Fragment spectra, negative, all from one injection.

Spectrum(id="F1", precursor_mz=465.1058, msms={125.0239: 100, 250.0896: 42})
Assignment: C21H21O12-; most likely C21H22O12 as [M-H]-. No structure assigned. This scan alone may not settle the call. Retention 157 s. Energy setting: 30.
Fragment ions: 125.0239: C6H5O3-

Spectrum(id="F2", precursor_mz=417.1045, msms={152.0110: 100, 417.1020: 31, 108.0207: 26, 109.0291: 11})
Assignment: Tentatively O=C(O)c1cc(OC2OCC(O)C(O)C2OC2OCC(O)(CO)C2O)ccc1O or a related isomer (C17H22O12, [M-H]-). Likely class: Organooxygen compounds. Retention 164 s. Energy setting: 30.
Fragment ions: 108.0207: C6H4O2-•; 109.0291: C6H5O2-; 152.0110: C7H4O4-•; 417.1020: C17H21O12- (precursor)
Structure candidates for C17H22O12 [M-H]-, most likely first: 30% O=C(O)c1cc(OC2OCC(O)C(O)C2OC2OCC(O)(CO)C2O)ccc1O; 70% other

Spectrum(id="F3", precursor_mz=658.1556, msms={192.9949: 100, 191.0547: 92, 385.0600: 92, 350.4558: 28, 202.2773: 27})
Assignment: Tentative composition C26H32N3O15S-. Retention 164 s. Energy setting: 30.
Structure candidates for C26H33N3O15S [M-H]-, most likely first: 10% NC(CCC(=O)NC(CSc1cc(C=CC(=O)OC2CC(O)(C(=O)O)CC(O)C2O)cc(O)c1O)C(=O)NCC(=O)O)C(=O)O (in silico); 6% NC(CCC(=O)NC(CSc1c(C=CC(=O)OC2CC(O)(C(=O)O)CC(O)C2O)ccc(O)c1O)C(=O)NCC(=O)O)C(=O)O (in silico); 84% other

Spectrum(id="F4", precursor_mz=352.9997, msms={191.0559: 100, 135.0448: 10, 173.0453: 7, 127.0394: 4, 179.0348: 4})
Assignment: Ranked ion formulas (unconfirmed): C14H11O7P2- 0.75. If right, neutral C14H12O7P2, [M-H]-. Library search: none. The spectrum may be mixed. Retention 185 s. Energy setting: 30.

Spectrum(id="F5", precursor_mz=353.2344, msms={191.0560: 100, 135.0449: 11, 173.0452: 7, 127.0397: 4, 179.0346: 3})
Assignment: Ion formula C20H33O5-; adduct and structure open. Much of the strong signal is not assigned to this ion. The spectrum may be mixed. Retention 185 s. Energy setting: 30.

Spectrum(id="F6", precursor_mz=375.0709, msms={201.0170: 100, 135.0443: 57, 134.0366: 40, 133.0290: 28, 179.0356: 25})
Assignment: [M+Na-2H]- of C16H18O9, probably Chlorogenic Acid, O=C(C=Cc1ccc(O)c(O)c1)OC1CC(O)(C(=O)O)CC(O)C1O. This ion alone may not settle the call. Retention 184 s. Energy setting: 30.
Fragment ions: 133.0290: C8H5O2- (piece *C=Cc1ccc(O)c(O)c1); 134.0366: C8H6O2-•; 135.0443: C8H7O2- (piece *C=Cc1ccc(O)c(O)c1); 179.0356: C9H7O4- caffeate; 201.0170: C9H6NaO4-

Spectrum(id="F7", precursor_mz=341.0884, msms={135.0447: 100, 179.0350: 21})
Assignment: Likely Caffeic acid hexoside, O=C(C=Cc1ccc(O)c(O)c1)OC1OC(CO)C(O)C(O)C1O or a close isomer (C15H18O9, [M-H]-). Retention 185 s. Energy setting: 30.
Fragment ions: 135.0447: C8H7O2-; 179.0350: C9H7O4-
Structure candidates for C15H18O9 [M-H]-, most likely first: 13% Caffeic acid hexoside, O=C(C=Cc1ccc(O)c(O)c1)OC1OC(CO)C(O)C(O)C1O; 5% O=C(C=Cc1ccc(O)c(O)c1)OC1C(O)C(O)C(O)C(O)C1O; 5% O=CC(OC(=O)C=Cc1ccc(O)c(O)c1)C(O)C(O)C(O)CO; 4% Glucocaffeic acid, O=C(O)C=Cc1ccc(OC2OC(CO)C(O)C(O)C2O)c(O)c1; 3% Caffeic acid 3-glucoside, O=C(O)C=Cc1ccc(O)c(OC2OC(CO)C(O)C(O)C2O)c1; 70% other

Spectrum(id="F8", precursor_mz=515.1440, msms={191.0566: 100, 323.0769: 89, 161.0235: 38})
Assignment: Tentative composition C22H27O14-. This scan alone may not settle the call. Retention 164 s. Energy setting: 30.
Fragment ions: 161.0235: C9H5O3-; 191.0566: C7H11O6-; 323.0769: C15H15O8-

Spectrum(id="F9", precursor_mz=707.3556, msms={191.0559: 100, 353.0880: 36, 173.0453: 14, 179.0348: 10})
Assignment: Ranked ion formulas (unconfirmed): C39H51N2O10- 0.31. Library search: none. The spectrum may be mixed. Retention 188 s. Energy setting: 30.

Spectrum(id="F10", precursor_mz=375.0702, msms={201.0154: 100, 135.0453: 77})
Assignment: Tentative composition C16H16NaO9-. This ion alone may not settle the call. Retention 174 s. Energy setting: 30.

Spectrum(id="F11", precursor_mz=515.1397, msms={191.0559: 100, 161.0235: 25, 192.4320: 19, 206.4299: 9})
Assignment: C22H27O14-; most likely C22H28O14 as [M-H]-. No structure assigned. This scan alone may not settle the call. Retention 162 s. Energy setting: 30.
Fragment ions: 161.0235: C9H5O3-; 191.0559: C7H11O6-

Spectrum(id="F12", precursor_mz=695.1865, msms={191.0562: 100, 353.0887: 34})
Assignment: C31H35O18-; most likely C31H36O18 as [M-H]-. No structure assigned. This scan alone may not settle the call. Retention 186 s. Energy setting: 30.
Fragment ions: 191.0562: C7H11O6-; 353.0887: C16H17O9-

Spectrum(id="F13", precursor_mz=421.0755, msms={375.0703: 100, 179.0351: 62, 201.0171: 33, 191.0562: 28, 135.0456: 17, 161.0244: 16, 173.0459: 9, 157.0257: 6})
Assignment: Formula: undetermined. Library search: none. Retention 183 s. Energy setting: 30.

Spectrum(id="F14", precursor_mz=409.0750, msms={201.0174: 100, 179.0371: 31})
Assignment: Tentative composition C16H18NaO11-. This ion alone may not settle the call. Retention 169 s. Energy setting: 30.
Fragment ions: 201.0174: C9H6NaO4-

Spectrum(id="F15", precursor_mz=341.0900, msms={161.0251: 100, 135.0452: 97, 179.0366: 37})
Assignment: C15H17O9-; most likely C15H18O9 as [M-H]-. No structure assigned. This scan alone may not settle the call. Retention 158 s. Energy setting: 30.
Fragment ions: 135.0452: C8H7O2-; 161.0251: C9H5O3-

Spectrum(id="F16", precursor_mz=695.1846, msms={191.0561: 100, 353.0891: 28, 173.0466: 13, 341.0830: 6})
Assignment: C31H35O18-; most likely C31H36O18 as [M-H]-. No structure assigned. Retention 176 s. Energy setting: 30.
Fragment ions: 191.0561: C7H11O6-; 341.0830: C22H13O4-

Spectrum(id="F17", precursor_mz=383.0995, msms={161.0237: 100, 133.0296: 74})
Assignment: C17H19O10-; most likely C17H20O10 as [M-H]-. No structure assigned. Retention 162 s. Energy setting: 30.
Fragment ions: 133.0296: C8H5O2-; 161.0237: C9H5O3-

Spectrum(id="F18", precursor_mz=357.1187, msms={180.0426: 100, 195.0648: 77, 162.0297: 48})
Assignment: Tentative composition C16H21O9-. This scan alone may not settle the call. Retention 165 s. Energy setting: 30.

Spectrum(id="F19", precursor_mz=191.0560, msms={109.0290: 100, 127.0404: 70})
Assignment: C7H11O6-; most likely C6H10O4 as [M+HCOO]-. No structure assigned. Retention 184 s. Energy setting: 30.
Fragment ions: 109.0290: C6H5O2-; 127.0404: C6H7O3-
Structure candidates for C6H10O4 [M+HCOO]-, most likely first: 47% Conduritol, OC1C=CC(O)C(O)C1O; 53% other

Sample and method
Organism or sample type: Ipomoea batatas
MS platform: Shimadzu LCMS-9030
This injection: material: leaves; extract: 80% methanol; method: reversed-phase C18, negative mode, Shimadzu LCMS-9030 qTOF; strain: Bellevue; sample source: leaves Biological Replication; chromatography: Reversed phase; Shim pack Velox C18 (100 x 2.1 mm, 2.7 um)
Title: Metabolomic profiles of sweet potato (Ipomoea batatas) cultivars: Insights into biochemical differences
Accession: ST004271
